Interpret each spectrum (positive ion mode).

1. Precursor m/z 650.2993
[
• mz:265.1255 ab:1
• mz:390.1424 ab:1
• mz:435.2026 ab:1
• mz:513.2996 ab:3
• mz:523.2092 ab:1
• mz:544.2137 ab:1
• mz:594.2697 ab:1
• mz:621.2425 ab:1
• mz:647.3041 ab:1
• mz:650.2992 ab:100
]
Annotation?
Tentative composition C32H45N5NaO6S+. A better scan would help confirm this. RT = 122 s

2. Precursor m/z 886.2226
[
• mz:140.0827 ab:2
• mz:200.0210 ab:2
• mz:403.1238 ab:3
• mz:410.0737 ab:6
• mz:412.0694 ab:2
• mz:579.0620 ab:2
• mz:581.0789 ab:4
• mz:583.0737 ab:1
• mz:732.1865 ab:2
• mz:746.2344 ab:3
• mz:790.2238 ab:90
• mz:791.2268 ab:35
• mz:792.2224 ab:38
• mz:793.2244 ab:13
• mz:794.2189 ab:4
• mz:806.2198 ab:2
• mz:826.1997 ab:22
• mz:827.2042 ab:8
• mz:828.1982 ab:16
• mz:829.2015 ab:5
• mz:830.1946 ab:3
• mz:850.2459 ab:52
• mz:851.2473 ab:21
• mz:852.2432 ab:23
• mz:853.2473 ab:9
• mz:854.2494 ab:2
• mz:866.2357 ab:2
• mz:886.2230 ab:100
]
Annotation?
Neutral losses: HCl to 850.2459, C2H4O2 to 826.1997. RT = 124 s

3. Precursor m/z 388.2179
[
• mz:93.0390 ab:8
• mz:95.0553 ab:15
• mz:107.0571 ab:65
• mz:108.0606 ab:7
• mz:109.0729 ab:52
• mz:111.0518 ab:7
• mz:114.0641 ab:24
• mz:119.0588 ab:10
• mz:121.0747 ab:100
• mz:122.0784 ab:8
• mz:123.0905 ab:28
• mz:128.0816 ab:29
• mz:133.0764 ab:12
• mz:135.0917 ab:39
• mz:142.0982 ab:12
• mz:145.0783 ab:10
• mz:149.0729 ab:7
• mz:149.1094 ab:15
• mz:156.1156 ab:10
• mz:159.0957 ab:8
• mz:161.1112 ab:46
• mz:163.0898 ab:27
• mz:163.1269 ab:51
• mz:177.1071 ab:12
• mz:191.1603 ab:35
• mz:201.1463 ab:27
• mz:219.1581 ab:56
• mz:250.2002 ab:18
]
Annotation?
By mass alone: 135.0917 C8H11N2+, 133.0764 C8H9N2+, 128.0816 C5H10N3O+. RT = 107 s

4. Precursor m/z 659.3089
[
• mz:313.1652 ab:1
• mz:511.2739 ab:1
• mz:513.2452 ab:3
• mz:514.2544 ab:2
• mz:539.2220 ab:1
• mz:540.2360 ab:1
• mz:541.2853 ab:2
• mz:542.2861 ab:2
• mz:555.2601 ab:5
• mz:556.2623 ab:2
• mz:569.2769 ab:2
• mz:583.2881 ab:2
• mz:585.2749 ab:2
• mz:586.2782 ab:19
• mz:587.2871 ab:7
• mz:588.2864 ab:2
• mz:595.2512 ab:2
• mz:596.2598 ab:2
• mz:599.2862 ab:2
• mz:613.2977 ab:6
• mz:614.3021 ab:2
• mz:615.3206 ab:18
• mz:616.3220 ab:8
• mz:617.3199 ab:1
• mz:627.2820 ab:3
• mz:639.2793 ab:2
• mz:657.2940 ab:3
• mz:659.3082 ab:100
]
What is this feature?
C36H43N4O8+; most likely C36H42N4O8 as [M+H]+. No structure assigned. RT = 105 s

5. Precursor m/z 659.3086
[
• mz:511.2715 ab:1 C31H35N4O3+ (C5H8O5 lost)
• mz:513.2472 ab:2 C29H37O8+ (C7H6N4 lost)
• mz:514.2557 ab:1 C27H36N3O7+ (C9H7NO lost)
• mz:539.2280 ab:1 C31H31N4O5+ (C5H12O3 lost)
• mz:540.2377 ab:1 C33H34NO6+ (C3H9N3O2 lost)
• mz:541.2800 ab:2
• mz:542.2846 ab:2
• mz:555.2609 ab:5 C32H35N4O5+ (C4H8O3 lost)
• mz:556.2628 ab:2
• mz:568.2643 ab:1 C30H38N3O8+ (C6H5N lost)
• mz:579.2572 ab:1
• mz:583.2900 ab:3 C34H39N4O5+ (C2H4O3 lost)
• mz:585.2682 ab:1
• mz:586.2771 ab:16 C33H38N4O6+•
• mz:587.2852 ab:6 C33H39N4O6+ (C3H4O2 lost)
• mz:595.2571 ab:3
• mz:596.2584 ab:2
• mz:599.2874 ab:3 C34H39N4O6+ (C2H4O2 lost)
• mz:600.2897 ab:1
• mz:613.3008 ab:5 C35H41N4O6+ (CH2O2 lost)
• mz:614.3035 ab:3
• mz:615.3178 ab:18 C35H43N4O6+ (CO2 lost)
• mz:616.3228 ab:9
• mz:617.3179 ab:1
• mz:627.2813 ab:4 C35H39N4O7+ (CH4O lost)
• mz:628.2901 ab:1
• mz:657.2928 ab:2
• mz:659.3087 ab:100 C36H43N4O8+ precursor
]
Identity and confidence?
C36H43N4O8+; most likely C36H42N4O8 as [M+H]+. No structure assigned. RT = 103 s

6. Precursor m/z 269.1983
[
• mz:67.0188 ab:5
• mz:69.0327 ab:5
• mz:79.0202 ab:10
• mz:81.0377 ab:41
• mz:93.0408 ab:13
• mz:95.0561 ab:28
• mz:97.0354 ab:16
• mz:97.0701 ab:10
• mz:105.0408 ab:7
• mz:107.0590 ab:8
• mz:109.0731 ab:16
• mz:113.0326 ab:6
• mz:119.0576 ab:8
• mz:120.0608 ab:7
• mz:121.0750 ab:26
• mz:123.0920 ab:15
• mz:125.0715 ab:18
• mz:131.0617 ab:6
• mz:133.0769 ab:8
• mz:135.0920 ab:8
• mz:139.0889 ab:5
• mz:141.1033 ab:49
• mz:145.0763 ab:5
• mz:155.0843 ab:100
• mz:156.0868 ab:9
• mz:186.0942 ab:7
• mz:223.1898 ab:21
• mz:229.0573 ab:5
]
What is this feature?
By mass alone: 135.0920 C8H11N2+, 125.0715 C6H9N2O+, 123.0920 C7H11N2+. RT = 106 s

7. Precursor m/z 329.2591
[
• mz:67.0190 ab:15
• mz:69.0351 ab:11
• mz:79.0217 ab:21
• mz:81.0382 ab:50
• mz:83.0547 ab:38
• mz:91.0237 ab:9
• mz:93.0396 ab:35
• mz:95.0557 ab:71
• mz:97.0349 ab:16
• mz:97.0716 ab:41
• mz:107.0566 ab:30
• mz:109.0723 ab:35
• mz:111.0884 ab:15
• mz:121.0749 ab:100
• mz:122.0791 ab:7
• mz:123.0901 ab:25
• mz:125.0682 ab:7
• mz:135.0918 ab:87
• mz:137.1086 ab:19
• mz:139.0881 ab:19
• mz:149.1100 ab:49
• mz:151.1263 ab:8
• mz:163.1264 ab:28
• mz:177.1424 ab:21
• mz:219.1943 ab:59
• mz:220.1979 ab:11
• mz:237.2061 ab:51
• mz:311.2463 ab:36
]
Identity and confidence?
Tentative composition C21H33N2O+. Some main peaks are unassigned, so the spectrum may be mixed. RT = 128 s

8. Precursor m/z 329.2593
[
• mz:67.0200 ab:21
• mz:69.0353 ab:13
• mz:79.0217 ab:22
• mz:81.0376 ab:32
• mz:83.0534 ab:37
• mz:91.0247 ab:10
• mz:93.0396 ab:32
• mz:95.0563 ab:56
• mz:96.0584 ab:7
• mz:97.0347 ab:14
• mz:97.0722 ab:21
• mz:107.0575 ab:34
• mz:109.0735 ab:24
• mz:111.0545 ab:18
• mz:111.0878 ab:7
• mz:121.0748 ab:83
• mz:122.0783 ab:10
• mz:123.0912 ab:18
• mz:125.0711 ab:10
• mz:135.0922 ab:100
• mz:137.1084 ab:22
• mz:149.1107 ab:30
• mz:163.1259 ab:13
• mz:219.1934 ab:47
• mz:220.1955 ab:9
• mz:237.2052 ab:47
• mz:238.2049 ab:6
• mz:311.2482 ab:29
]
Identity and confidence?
Likely Stanozolol, CC12Cc3c[nH]nc3CC1CCC1C2CCC2(C)C1CCC2(C)O or a close isomer (C21H32N2O, [M+H]+). Some main peaks are unassigned, so the spectrum may be mixed. RT = 123 s

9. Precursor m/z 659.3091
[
• mz:513.2466 ab:3
• mz:514.2543 ab:1 C27H36N3O7+ (C9H7NO lost)
• mz:539.2237 ab:1
• mz:541.2760 ab:2
• mz:542.2852 ab:2
• mz:555.2571 ab:4 C29H37N3O8+•
• mz:556.2720 ab:1
• mz:568.2705 ab:2 C35H38NO6+ (CH5N3O2 lost)
• mz:583.2963 ab:2
• mz:584.2977 ab:1
• mz:585.2693 ab:2 C33H37N4O6+ (C3H6O2 lost)
• mz:586.2770 ab:16 C33H38N4O6+•
• mz:587.2814 ab:6
• mz:588.2930 ab:1
• mz:595.2568 ab:2
• mz:596.2577 ab:1
• mz:599.2834 ab:3
• mz:613.3034 ab:4 C35H41N4O6+ (CH2O2 lost)
• mz:614.3072 ab:2
• mz:615.3164 ab:21 C35H43N4O6+ (CO2 lost)
• mz:616.3231 ab:8
• mz:617.3195 ab:2
• mz:625.2653 ab:1 C35H37N4O7+ (CH6O lost)
• mz:627.2841 ab:3
• mz:628.2826 ab:1
• mz:639.2874 ab:1
• mz:657.2990 ab:1
• mz:659.3088 ab:100 C36H43N4O8+ precursor
]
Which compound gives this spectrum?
C36H43N4O8+; most likely C36H42N4O8 as [M+H]+. No structure assigned. RT = 100 s

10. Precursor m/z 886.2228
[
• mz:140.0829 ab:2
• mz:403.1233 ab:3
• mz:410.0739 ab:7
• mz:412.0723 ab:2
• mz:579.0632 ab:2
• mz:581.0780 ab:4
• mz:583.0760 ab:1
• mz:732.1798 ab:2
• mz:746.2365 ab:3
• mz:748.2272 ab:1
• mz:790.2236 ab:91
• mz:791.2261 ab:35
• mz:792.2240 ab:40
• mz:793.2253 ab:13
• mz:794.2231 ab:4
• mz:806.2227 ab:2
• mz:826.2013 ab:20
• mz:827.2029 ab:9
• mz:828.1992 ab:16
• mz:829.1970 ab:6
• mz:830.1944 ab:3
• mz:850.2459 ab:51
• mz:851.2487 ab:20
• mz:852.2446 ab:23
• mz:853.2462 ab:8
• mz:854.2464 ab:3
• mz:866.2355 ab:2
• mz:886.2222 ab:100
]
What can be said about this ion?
Neutral losses: HCl to 850.2459, C2H4O2 to 826.2013. RT = 126 s

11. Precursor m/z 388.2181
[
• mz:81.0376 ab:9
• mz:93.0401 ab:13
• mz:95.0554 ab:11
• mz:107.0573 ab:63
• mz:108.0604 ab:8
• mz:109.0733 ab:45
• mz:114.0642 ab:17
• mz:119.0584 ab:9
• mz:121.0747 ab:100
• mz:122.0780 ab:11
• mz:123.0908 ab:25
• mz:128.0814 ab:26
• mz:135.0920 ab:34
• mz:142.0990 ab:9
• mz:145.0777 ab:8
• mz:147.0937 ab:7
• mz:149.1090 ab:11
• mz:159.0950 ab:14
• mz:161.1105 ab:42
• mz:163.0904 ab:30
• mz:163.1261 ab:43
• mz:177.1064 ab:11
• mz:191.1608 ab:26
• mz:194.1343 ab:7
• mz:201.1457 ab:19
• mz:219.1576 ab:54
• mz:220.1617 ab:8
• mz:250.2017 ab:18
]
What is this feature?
By mass alone: 135.0920 C8H11N2+, 128.0814 C5H10N3O+. RT = 108 s

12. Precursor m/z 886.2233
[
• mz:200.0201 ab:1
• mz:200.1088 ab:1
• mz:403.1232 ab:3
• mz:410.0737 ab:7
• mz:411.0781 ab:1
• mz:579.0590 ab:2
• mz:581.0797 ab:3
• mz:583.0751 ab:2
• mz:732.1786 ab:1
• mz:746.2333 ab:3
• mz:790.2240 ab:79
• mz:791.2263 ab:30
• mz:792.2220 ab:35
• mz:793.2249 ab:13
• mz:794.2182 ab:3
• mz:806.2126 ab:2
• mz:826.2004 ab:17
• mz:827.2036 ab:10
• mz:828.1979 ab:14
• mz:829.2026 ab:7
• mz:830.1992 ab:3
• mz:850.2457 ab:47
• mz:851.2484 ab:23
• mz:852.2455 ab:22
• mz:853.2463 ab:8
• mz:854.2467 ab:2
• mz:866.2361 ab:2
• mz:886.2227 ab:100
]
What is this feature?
Neutral losses: HCl to 850.2457, C2H4O2 to 826.2004. RT = 123 s

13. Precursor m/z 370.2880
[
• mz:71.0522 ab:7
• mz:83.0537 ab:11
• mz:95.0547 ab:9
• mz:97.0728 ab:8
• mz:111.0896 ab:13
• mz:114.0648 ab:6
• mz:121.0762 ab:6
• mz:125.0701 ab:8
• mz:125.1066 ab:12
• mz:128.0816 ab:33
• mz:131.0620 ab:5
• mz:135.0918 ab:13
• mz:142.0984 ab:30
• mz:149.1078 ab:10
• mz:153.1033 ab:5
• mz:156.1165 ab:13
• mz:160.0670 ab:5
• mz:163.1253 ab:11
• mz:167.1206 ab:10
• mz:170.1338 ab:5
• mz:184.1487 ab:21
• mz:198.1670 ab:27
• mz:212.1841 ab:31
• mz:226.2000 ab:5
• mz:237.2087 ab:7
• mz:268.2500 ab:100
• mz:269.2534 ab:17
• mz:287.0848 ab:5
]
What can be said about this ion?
By mass alone: 149.1078 C9H13N2+, 135.0918 C8H11N2+, 128.0816 C5H10N3O+, 121.0762 C7H9N2+. RT = 74 s

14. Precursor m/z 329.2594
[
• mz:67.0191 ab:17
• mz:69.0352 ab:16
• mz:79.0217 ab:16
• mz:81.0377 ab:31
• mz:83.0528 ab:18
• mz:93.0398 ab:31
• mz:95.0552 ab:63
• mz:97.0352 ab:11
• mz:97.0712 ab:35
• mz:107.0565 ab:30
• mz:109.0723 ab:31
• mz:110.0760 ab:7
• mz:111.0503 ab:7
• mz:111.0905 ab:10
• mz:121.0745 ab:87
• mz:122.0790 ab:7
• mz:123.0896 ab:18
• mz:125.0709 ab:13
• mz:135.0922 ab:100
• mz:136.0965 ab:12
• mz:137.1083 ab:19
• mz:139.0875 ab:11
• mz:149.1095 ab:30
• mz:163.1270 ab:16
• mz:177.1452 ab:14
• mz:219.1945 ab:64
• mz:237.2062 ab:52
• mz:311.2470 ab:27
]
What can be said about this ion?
Likely Stanozolol, CC12Cc3c[nH]nc3CC1CCC1C2CCC2(C)C1CCC2(C)O or a close isomer (C21H32N2O, [M+H]+). Some main peaks are unassigned, so the spectrum may be mixed. RT = 125 s

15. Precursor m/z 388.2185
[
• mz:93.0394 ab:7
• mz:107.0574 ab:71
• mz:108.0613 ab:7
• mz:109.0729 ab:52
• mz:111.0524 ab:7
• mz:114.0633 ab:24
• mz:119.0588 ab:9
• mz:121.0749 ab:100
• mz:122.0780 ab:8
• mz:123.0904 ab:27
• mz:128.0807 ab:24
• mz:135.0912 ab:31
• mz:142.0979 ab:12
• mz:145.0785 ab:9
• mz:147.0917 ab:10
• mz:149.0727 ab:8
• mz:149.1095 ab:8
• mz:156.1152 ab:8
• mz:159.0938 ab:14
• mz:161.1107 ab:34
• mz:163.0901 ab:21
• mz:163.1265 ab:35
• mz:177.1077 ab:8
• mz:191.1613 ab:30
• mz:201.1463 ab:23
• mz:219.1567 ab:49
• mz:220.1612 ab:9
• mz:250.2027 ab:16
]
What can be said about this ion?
By mass alone: 147.0917 C9H11N2+, 135.0912 C8H11N2+. RT = 113 s

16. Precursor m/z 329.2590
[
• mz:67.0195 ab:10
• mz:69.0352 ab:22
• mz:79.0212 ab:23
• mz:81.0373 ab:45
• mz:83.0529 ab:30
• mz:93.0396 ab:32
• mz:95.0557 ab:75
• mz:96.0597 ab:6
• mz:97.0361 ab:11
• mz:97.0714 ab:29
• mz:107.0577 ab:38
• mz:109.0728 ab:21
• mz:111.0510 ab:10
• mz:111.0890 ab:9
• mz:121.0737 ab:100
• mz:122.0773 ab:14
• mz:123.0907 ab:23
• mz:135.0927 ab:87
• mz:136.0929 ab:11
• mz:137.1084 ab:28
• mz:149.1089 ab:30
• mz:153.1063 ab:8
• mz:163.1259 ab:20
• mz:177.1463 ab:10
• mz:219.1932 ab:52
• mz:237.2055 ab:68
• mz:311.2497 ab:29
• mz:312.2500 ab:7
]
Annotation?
Tentative composition C21H33N2O+. Some main peaks are unassigned, so the spectrum may be mixed. RT = 121 s

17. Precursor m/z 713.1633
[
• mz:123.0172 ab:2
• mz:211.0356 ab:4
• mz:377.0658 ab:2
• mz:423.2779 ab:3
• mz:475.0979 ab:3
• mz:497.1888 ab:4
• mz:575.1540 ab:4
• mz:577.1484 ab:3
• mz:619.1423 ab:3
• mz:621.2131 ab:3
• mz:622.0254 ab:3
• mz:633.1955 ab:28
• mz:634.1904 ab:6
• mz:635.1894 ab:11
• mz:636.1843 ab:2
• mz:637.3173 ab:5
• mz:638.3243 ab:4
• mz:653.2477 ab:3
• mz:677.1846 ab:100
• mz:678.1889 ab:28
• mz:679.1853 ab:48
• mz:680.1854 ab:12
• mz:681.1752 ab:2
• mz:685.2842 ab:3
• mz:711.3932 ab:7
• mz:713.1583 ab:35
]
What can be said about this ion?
Neutral losses: HCl to 677.1846, HPO3 to 633.1955. RT = 104 s

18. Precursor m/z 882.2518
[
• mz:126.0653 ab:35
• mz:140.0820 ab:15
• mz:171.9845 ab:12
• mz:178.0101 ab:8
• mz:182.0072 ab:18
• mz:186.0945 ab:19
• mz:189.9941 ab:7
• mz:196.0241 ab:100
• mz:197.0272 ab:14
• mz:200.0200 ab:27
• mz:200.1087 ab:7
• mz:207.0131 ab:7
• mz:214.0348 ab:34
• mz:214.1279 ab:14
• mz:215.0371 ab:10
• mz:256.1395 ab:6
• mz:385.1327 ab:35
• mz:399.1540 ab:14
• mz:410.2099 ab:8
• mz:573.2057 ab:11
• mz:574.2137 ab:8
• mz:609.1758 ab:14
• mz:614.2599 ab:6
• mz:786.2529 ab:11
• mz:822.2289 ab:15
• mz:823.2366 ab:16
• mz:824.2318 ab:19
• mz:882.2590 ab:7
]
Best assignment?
Neutral losses: C2H4O2 to 822.2289. By mass alone: 140.0820 C6H10N3O+. RT = 65 s

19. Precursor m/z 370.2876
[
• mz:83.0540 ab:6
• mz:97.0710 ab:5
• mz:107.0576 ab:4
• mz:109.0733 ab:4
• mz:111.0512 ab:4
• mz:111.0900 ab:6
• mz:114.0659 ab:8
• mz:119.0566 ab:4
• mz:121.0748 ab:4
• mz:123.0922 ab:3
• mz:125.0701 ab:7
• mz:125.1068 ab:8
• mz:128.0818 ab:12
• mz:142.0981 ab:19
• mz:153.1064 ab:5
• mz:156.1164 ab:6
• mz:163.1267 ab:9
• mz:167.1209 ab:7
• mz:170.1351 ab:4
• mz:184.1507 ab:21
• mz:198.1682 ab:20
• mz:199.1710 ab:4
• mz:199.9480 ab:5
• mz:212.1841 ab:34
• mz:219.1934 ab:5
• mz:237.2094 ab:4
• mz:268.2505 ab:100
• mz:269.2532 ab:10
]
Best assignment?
By mass alone: 128.0818 C5H10N3O+, 125.1068 C7H13N2+, 114.0659 C4H8N3O+. RT = 73 s

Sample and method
Species: Moorena bouillonii
Instrument: impact HD
Sample metadata: material: cyanobacterial biomass; setting: Solomon Islands; shrimp association: shrimp; extract: dichloromethane-methanol (2:1)
Study: Moorena bouillonii extracts
